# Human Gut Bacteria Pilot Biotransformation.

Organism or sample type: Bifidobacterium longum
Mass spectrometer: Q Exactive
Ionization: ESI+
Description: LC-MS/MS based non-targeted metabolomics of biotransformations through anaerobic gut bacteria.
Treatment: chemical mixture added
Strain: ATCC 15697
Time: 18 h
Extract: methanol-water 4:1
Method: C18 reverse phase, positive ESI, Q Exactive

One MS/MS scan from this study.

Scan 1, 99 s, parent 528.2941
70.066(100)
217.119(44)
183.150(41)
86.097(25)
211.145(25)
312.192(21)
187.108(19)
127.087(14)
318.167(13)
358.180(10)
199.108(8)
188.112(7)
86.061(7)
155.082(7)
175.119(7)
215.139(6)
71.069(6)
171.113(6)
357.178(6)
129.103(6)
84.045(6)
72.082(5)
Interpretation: By mass alone: 155.082 C7H11N2O2+, 129.103 C6H13N2O+, 127.087 C6H11N2O+, 86.097 C5H12N+, 84.045 C4H6NO+.
